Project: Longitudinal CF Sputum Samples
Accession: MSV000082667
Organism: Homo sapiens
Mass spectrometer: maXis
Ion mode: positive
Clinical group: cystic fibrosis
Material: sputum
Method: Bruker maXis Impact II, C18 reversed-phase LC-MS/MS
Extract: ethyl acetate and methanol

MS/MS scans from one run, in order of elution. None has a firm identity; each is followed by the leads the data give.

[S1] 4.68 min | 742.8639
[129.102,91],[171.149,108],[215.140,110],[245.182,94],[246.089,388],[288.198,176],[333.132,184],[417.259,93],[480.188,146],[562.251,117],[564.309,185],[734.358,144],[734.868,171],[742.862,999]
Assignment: Low-mass fragments fit 171.149 C9H19N2O+, 129.102 C6H13N2O+. Formula: undetermined. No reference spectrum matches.

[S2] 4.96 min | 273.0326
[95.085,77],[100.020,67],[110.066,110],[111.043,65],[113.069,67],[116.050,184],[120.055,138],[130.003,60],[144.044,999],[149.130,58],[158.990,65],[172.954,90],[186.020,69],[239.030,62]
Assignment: Candidate ion formulas, none certain: C13H9N2O3S+ 0.08. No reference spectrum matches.

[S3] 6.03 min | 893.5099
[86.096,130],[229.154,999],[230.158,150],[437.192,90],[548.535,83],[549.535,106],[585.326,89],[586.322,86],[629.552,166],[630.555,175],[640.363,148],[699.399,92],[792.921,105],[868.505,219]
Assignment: Best ion formula, uncertain: C46H69N8O10+.
Annotated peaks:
86.096 C5H12N+
229.154 C11H21N2O3+
437.192 C22H25N6O4+
586.322 C30H44N5O7+
868.505 C44H68N8O10+•

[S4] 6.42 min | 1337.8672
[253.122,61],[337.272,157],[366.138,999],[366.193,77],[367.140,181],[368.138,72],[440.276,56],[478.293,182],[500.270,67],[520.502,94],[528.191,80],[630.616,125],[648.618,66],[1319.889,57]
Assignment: Best ion formula, uncertain: C68H125N2O23+. A better scan would help confirm this.
Annotated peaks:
253.122 C17H17O2+
337.272 C21H37O3+
366.138 C14H24NO10+
478.293 C30H40NO4+
500.270 C21H42NO12+
Chance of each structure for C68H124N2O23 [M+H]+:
Gb4Cer d18:1/24:1, CCCCCCCCC=CCCCCCCCCCCCCCC(=O)NC(COC1OC(CO)C(OC2OC(CO)C(OC3OC(CO)C(O)C(OC4OC(CO)C(O)C(O)C4NC(C)=O)C3O)C(O)C2O)C(O)C1O)C(O)C=CCCCCCCCCCCCCC 0.09
GA1 d18:1/24:1, CCCCCCCCC=CCCCCCCCCCCCCCC(=O)NC(COC1OC(CO)C(OC2OC(CO)C(OC3OC(CO)C(O)C(OC4OC(CO)C(O)C(O)C4O)C3NC(C)=O)C(O)C2O)C(O)C1O)C(O)C=CCCCCCCCCCCCCC 0.08
GA1 d20:0/22:2, CCCCCC=CCC=CCCCCCCCCCCCC(=O)NC(COC1OC(CO)C(OC2OC(CO)C(OC3OC(CO)C(O)C(OC4OC(CO)C(O)C(O)C4O)C3NC(C)=O)C(O)C2O)C(O)C1O)C(O)CCCCCCCCCCCCCCCCC 0.06
GA1 d20:1/22:1, CCCCCCCCC=CCCCCCCCCCCCC(=O)NC(COC1OC(CO)C(OC2OC(CO)C(OC3OC(CO)C(O)C(OC4OC(CO)C(O)C(O)C4O)C3NC(C)=O)C(O)C2O)C(O)C1O)C(O)C=CCCCCCCCCCCCCCCC 0.04
CCCCCCCCC=CCCCCCCCCCCCCCC(=O)NC(COC1OC(CO)C(OC2OC(CO)C(O)C(OC3OC(CO)C(OC4OC(CO)C(O)C(O)C4O)C(O)C3NC(C)=O)C2O)C(O)C1O)C(O)C=CCCCCCCCCCCCCC 0.03
not listed 0.70

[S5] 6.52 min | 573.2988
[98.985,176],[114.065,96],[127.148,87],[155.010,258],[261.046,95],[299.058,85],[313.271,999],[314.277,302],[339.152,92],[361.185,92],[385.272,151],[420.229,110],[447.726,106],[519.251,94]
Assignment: Low-mass fragments fit 127.148 C9H19+, 114.065 C4H8N3O+. Formula: undetermined. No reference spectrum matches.

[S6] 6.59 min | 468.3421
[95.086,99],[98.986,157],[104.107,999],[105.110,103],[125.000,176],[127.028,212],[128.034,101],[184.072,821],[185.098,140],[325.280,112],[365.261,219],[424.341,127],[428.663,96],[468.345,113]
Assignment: Best ion formula, uncertain: C23H51NO6P+. A better scan would help confirm this.
Annotated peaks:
95.086 C7H11+
104.107 C5H14NO+
125.000 C2H6O4P+
468.345 precursor

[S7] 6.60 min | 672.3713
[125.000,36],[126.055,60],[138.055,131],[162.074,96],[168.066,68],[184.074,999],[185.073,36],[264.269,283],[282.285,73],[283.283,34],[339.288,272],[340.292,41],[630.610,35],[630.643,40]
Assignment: Low-mass fragments fit 138.055 C7H8NO2+, 126.055 C6H8NO2+. Formula: undetermined. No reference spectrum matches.

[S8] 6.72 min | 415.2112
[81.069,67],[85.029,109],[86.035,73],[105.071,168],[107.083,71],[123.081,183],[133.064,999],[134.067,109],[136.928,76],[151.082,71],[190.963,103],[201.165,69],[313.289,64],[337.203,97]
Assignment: Best ion formula, uncertain: C24H31O6+. A better scan would help confirm this.
Annotated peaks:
123.081 C8H11O+
133.064 C9H9O+
Chance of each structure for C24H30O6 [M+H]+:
Dimethyldibenzylidene sorbitol, Cc1ccc(C2OC3COC(c4ccc(C)c(C)c4)OC3C(C(O)CO)O2)cc1C 0.09
CCc1ccc(C2OC3COC(c4ccc(CC)cc4)OC3C(C(O)CO)O2)cc1 0.04
not listed 0.87
